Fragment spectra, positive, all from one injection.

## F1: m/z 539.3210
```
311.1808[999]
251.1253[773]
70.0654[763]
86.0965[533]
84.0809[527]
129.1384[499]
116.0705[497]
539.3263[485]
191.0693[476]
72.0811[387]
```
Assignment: C30H43N4O5+; most likely C30H42N4O5 as [M+H]+. No structure assigned. This scan alone may not settle the call. Confidence 0.76. Elutes at 2.2 min.
Peak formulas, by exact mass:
- m/z 70.0654 C4H8N+
- m/z 72.0811 C4H10N+
- m/z 84.0809 C5H10N+
- m/z 86.0965 C5H12N+
- m/z 116.0705 C5H10NO2+
- m/z 129.1384 C7H17N2+
- m/z 191.0693 C11H11O3+
- m/z 539.3263 C30H43N4O5+ (precursor)

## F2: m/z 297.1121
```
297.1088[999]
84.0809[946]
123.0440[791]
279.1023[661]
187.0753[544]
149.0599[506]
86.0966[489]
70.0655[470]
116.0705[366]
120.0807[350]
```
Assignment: The ion at 149.0599 would be the monomer if this is a proton-bound dimer. Precursor loses H2O to 279.1023. Low-mass fragments fit 120.0807 C8H10N+, 116.0705 C5H10NO2+, 86.0966 C5H12N+, 84.0809 C5H10N+, 70.0655 C4H8N+. Elutes at 2.2 min.

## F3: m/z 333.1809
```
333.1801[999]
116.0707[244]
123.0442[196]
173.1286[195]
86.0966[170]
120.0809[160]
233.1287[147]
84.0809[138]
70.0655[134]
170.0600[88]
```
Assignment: Ion formula probably C18H25N2O4+. Confidence 0.54. Elutes at 2.1 min.
Peak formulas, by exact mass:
- m/z 70.0655 C4H8N+
- m/z 84.0809 C5H10N+
- m/z 86.0966 C5H12N+
- m/z 116.0707 C5H10NO2+
- m/z 120.0809 C8H10N+
- m/z 123.0442 C7H7O2+
- m/z 170.0600 C11H8NO+
- m/z 173.1286 C8H17N2O2+
- m/z 233.1287 C13H17N2O2+
- m/z 333.1801 C18H25N2O4+ (precursor)

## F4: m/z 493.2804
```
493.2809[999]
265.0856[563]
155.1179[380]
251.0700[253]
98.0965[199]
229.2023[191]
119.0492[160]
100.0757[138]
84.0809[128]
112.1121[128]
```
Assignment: [M+H]+ of C28H36N4O4; a weak lead is O=C1C2c3cc(ccc3OC2c2ccc(O)cc2)C2CC(O)=NCCCN1CCCCNCCCN2 or something close to it. Confidence 0.51. Elutes at 2.1 min.
Structure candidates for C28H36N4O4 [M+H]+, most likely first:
- O=C1C2c3cc(ccc3OC2c2ccc(O)cc2)C2CC(O)=NCCCN1CCCCNCCCN2 0.35
- O=C1CC2NCCCNCCCCN(CCCN1)C(=O)C=Cc1ccc(O)c(c1)Oc1ccc2cc1 0.12
- O=C1CC2NCCCNCCCCN(CCCN1)C(=O)C1c3c(cccc32)OC1c1ccc(O)cc1 0.11
- O=C1CC2NCCCCNCCCN(CCCN1)C(=O)C1c3cc2ccc3OC1c1ccc(O)cc1 0.06
- other 0.36
Peak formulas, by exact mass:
- m/z 84.0809 C5H10N+
- m/z 98.0965 C6H12N+
- m/z 100.0757 C5H10NO+
- m/z 112.1121 C7H14N+
- m/z 119.0492 C8H7O+
- m/z 155.1179 C8H15N2O+
- m/z 229.2023 C11H25N4O+
- m/z 251.0700 C16H11O3+
- m/z 265.0856 C17H13O3+
- m/z 493.2809 C28H37N4O4+ (precursor)

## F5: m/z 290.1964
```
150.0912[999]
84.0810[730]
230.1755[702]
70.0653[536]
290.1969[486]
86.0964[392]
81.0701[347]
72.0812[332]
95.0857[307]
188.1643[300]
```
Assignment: Ion formula probably C14H28NO5+. This ion alone may not settle the call. Confidence 0.77. Elutes at 2.2 min.
Peak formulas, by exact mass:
- m/z 70.0653 C4H8N+
- m/z 72.0812 C4H10N+
- m/z 81.0701 C6H9+
- m/z 84.0810 C5H10N+
- m/z 86.0964 C5H12N+
- m/z 95.0857 C7H11+
- m/z 150.0912 C9H12NO+
- m/z 188.1643 C10H22NO2+
- m/z 230.1755 C12H24NO3+
- m/z 290.1969 C14H28NO5+ (precursor)

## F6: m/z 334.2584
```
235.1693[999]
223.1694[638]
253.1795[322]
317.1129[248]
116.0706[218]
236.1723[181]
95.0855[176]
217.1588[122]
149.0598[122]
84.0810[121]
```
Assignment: Ion formula probably C17H36NO5+. Confidence 0.78. Elutes at 2.1 min.
Peak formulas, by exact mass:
- m/z 95.0855 C7H11+
- m/z 149.0598 C9H9O2+
- m/z 217.1588 C15H21O+
- m/z 223.1694 C14H23O2+
- m/z 235.1693 C15H23O2+
- m/z 253.1795 C15H25O3+

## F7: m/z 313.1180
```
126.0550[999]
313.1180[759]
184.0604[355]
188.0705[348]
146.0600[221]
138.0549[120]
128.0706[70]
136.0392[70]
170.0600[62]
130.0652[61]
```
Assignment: [M+H]+ of C17H16N2O4; best candidate, uncertain: Calipyridone C, Cc1cc(O)cc(=O)n1C(Cc1c[nH]c2ccccc12)C(=O)O. Confidence 0.51. Elutes at 2.2 min.
Structure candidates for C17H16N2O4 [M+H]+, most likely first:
- Calipyridone C, Cc1cc(O)cc(=O)n1C(Cc1c[nH]c2ccccc12)C(=O)O 0.51
- 2-(2,6-dihydroxyanilino)-3-(1H-indol-3-yl)propanoic acid, O=C(O)C(Cc1c[nH]c2ccccc12)Nc1c(O)cccc1O 0.03
- other 0.46
Peak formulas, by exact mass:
- m/z 126.0550 C6H8NO2+
- m/z 128.0706 C6H10NO2+
- m/z 130.0652 C9H8N+
- m/z 136.0392 C7H6NO2+
- m/z 138.0549 C7H8NO2+
- m/z 146.0600 C9H8NO+
- m/z 170.0600 C11H8NO+
- m/z 184.0604 C8H10NO4+
- m/z 188.0705 C11H10NO2+
- m/z 313.1180 C17H17N2O4+ (precursor)

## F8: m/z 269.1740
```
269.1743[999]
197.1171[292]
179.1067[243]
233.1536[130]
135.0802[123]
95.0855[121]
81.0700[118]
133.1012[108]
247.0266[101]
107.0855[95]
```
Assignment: Precursor loses 2 H2O to 233.1536. Low-mass fragments fit 107.0855 C8H11+, 95.0855 C7H11+, 81.0700 C6H9+. Elutes at 2.2 min.

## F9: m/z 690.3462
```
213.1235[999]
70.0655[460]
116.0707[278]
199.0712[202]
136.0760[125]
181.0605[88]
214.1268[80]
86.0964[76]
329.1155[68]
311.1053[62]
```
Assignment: Low-mass fragments fit 116.0707 C5H10NO2+, 86.0964 C5H12N+, 70.0655 C4H8N+. Elutes at 2.1 min.

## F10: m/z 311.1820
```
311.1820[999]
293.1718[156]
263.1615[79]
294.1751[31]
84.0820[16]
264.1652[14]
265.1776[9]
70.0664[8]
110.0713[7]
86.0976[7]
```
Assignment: Ion formula probably C15H28NaO5+. Confidence 0.58. Elutes at 2.1 min.
Peak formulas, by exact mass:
- m/z 263.1615 C14H24NaO3+
- m/z 265.1776 C14H26NaO3+
- m/z 293.1718 C15H26NaO4+
- m/z 311.1820 C15H28NaO5+ (precursor)

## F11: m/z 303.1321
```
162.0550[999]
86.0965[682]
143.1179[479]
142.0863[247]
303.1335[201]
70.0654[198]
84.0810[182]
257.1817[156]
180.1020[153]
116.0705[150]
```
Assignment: C16H19N2O4+; most likely C16H18N2O4 as [M+H]+. No structure assigned. Confidence 0.76. Elutes at 2.2 min.
Peak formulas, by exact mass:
- m/z 70.0654 C4H8N+
- m/z 84.0810 C5H10N+
- m/z 86.0965 C5H12N+
- m/z 116.0705 C5H10NO2+
- m/z 142.0863 C7H12NO2+
- m/z 162.0550 C9H8NO2+
- m/z 180.1020 C10H14NO2+
- m/z 303.1335 C16H19N2O4+ (precursor)

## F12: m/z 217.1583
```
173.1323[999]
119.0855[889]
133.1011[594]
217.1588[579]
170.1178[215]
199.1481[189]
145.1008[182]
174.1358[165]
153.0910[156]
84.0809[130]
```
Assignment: Precursor loses H2O to 199.1481. Low-mass fragments fit 173.1323 C13H17+, 145.1008 C11H13+, 119.0855 C9H11+. Elutes at 2.2 min.

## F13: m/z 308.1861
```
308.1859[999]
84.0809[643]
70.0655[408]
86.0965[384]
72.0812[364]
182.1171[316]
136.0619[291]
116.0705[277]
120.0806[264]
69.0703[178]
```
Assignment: Ion formula probably C17H26NO4+. This scan alone may not settle the call. Confidence 0.76. Elutes at 2.1 min.
Peak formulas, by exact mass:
- m/z 69.0703 C5H9+
- m/z 70.0655 C4H8N+
- m/z 72.0812 C4H10N+
- m/z 84.0809 C5H10N+
- m/z 86.0965 C5H12N+
- m/z 116.0705 C5H10NO2+
- m/z 120.0806 C8H10N+
- m/z 182.1171 C10H16NO2+
- m/z 308.1859 C17H26NO4+ (precursor)

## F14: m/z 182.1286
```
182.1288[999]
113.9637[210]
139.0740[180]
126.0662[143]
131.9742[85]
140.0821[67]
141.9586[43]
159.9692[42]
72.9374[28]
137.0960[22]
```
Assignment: C9H16N3O+; most likely C9H15N3O as [M+H]+. No structure assigned. Elutes at 2.1 min.

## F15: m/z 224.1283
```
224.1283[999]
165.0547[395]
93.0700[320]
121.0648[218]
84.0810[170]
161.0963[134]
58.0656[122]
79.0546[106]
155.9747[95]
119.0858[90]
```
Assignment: Ion formula probably C12H18NO3+. This scan alone may not settle the call. Confidence 0.80. Elutes at 2.1 min.
Peak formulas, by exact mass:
- m/z 58.0656 C3H8N+
- m/z 79.0546 C6H7+
- m/z 84.0810 C5H10N+
- m/z 93.0700 C7H9+
- m/z 119.0858 C9H11+
- m/z 121.0648 C8H9O+
- m/z 161.0963 C11H13O+
- m/z 165.0547 C9H9O3+
- m/z 224.1283 C12H18NO3+ (precursor)

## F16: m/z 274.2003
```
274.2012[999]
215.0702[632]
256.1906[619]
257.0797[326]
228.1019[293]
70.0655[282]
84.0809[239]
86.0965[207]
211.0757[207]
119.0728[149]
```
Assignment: Ion formula probably C14H28NO4+. Confidence 0.70. Elutes at 2.1 min.
Peak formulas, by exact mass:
- m/z 70.0655 C4H8N+
- m/z 84.0809 C5H10N+
- m/z 86.0965 C5H12N+
- m/z 256.1906 C14H26NO3+
- m/z 274.2012 C14H28NO4+ (precursor)

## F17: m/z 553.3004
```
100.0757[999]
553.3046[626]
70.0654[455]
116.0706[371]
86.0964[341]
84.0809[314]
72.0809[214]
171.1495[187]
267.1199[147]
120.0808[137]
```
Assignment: Low-mass fragments fit 120.0808 C8H10N+, 116.0706 C5H10NO2+, 86.0964 C5H12N+, 84.0809 C5H10N+, 72.0809 C4H10N+, 70.0654 C4H8N+. Elutes at 2.2 min.

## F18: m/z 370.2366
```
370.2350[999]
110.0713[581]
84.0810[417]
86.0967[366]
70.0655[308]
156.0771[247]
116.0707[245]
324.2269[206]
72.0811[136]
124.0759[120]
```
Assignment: Ranked ion formulas (unconfirmed): C23H32NO3+, score 0.85. Top candidate: [M+H]+ of C23H31NO3. If C23H32NO3+: fragment formulas: 124.0759 C7H10NO+, 116.0707 C5H10NO2+, 86.0967 C5H12N+, 84.0810 C5H10N+, 72.0811 C4H10N+, 70.0655 C4H8N+. Elutes at 2.1 min.

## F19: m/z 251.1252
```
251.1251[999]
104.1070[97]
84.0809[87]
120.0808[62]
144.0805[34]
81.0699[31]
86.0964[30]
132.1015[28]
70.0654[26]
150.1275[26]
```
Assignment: Low-mass fragments fit 144.0805 C10H10N+, 120.0808 C8H10N+, 104.1070 C5H14NO+, 86.0964 C5H12N+, 84.0809 C5H10N+, 81.0699 C6H9+, 70.0654 C4H8N+. Elutes at 2.2 min.

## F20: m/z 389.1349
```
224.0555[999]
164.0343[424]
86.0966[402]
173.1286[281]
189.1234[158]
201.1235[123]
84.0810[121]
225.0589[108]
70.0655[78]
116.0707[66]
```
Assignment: C19H21N2O7+; most likely C19H20N2O7 as [M+H]+. No structure assigned. This scan alone may not settle the call. Confidence 0.85. Elutes at 2.1 min.
Peak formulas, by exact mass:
- m/z 70.0655 C4H8N+
- m/z 84.0810 C5H10N+
- m/z 86.0966 C5H12N+
- m/z 116.0707 C5H10NO2+
- m/z 164.0343 C8H6NO3+
- m/z 224.0555 C10H10NO5+

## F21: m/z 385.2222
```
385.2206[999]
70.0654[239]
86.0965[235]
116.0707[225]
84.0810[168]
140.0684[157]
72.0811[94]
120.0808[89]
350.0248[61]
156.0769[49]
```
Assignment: Low-mass fragments fit 120.0808 C8H10N+, 116.0707 C5H10NO2+, 86.0965 C5H12N+, 84.0810 C5H10N+, 72.0811 C4H10N+, 70.0654 C4H8N+. Ranked ion formulas (unconfirmed): C21H29N4O3+, score 0.39. Elutes at 2.2 min.

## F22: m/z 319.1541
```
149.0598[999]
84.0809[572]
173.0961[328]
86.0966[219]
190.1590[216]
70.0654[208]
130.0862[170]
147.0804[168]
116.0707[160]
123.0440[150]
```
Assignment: Precursor loses C6H10O4 to 173.0961. Low-mass fragments fit 116.0707 C5H10NO2+, 86.0966 C5H12N+, 84.0809 C5H10N+, 70.0654 C4H8N+. Elutes at 2.1 min.

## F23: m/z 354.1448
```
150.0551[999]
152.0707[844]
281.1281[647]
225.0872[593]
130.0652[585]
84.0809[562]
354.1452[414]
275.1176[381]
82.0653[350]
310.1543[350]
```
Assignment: [M+H]+ of C19H19N3O4; best candidate, uncertain: Cc1ncc(CO)c(C2NC(C(=O)O)Cc3c2[nH]c2ccccc32)c1O. Confidence 0.53. Elutes at 2.1 min.
Structure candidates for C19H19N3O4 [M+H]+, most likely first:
- Cc1ncc(CO)c(C2NC(C(=O)O)Cc3c2[nH]c2ccccc32)c1O 0.53
- other 0.47
Peak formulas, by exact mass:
- m/z 82.0653 C5H8N+
- m/z 84.0809 C5H10N+
- m/z 130.0652 C9H8N+
- m/z 150.0551 C8H8NO2+
- m/z 152.0707 C8H10NO2+
- m/z 225.0872 C10H13N2O4+
- m/z 275.1176 C18H15N2O+
- m/z 281.1281 C17H17N2O2+
- m/z 310.1543 C18H20N3O2+
- m/z 354.1452 C19H20N3O4+ (precursor)

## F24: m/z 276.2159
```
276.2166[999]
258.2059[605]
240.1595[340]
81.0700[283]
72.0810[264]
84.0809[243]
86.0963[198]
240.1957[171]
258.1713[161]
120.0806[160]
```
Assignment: C14H30NO4+; most likely C14H29NO4 as [M+H]+. No structure assigned. Confidence 0.77. Elutes at 2.2 min.
Peak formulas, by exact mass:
- m/z 72.0810 C4H10N+
- m/z 81.0700 C6H9+
- m/z 84.0809 C5H10N+
- m/z 86.0963 C5H12N+
- m/z 120.0806 C8H10N+
- m/z 240.1957 C14H26NO2+
- m/z 258.2059 C14H28NO3+
- m/z 276.2166 C14H30NO4+ (precursor)

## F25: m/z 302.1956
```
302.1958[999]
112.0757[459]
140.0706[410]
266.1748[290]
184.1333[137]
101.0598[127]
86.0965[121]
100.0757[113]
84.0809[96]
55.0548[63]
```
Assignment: C15H28NO5+; most likely C15H27NO5 as [M+H]+. No structure assigned. Confidence 0.89. Elutes at 2.1 min.
Peak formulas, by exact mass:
- m/z 55.0548 C4H7+
- m/z 84.0809 C5H10N+
- m/z 86.0965 C5H12N+
- m/z 100.0757 C5H10NO+
- m/z 101.0598 C5H9O2+
- m/z 112.0757 C6H10NO+
- m/z 140.0706 C7H10NO2+
- m/z 184.1333 C10H18NO2+
- m/z 266.1748 C15H24NO3+
- m/z 302.1958 C15H28NO5+ (precursor)

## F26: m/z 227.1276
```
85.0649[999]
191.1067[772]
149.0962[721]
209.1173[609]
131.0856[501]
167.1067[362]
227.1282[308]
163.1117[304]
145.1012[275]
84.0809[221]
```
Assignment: Precursor loses H2O to 209.1173, 2 H2O to 191.1067, C2H4O2 to 167.1067, CH2O2 + H2O to 163.1117. Low-mass fragments fit 84.0809 C5H10N+. Elutes at 2.1 min.

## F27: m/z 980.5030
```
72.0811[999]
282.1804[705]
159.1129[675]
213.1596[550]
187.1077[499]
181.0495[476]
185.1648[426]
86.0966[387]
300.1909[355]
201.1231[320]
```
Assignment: Low-mass fragments fit 86.0966 C5H12N+, 72.0811 C4H10N+. Elutes at 2.1 min.

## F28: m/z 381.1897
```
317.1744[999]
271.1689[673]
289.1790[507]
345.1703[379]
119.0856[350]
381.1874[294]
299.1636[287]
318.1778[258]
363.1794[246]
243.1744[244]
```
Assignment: Precursor loses H2O to 363.1794, 2 H2O to 345.1703, CH2O2 + H2O to 317.1744. Low-mass fragments fit 119.0856 C9H11+. Elutes at 2.1 min.

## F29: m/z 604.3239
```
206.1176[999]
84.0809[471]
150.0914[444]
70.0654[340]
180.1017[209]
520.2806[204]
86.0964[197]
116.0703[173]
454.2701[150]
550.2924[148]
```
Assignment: Precursor loses 3 H2O to 550.2924. Low-mass fragments fit 116.0703 C5H10NO2+, 86.0964 C5H12N+, 84.0809 C5H10N+, 70.0654 C4H8N+. Elutes at 2.2 min.

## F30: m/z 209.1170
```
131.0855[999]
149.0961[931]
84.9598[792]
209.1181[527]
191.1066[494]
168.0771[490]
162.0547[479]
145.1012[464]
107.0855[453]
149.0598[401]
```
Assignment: Precursor loses H2O to 191.1066, C2H4O2 to 149.0961, CH2O2 + H2O to 145.1012. Low-mass fragments fit 145.1012 C11H13+, 131.0855 C10H11+, 107.0855 C8H11+. Elutes at 2.1 min.

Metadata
Source: Mus musculus
Instrument: Q Exactive
Study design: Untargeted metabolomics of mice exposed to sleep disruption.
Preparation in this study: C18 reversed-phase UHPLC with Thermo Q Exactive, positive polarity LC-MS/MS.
Treatment: sleep disruption (group not specified)
Method: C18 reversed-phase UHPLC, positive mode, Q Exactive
Strain: C57BL/6N
Data set: ONR MouseStudy
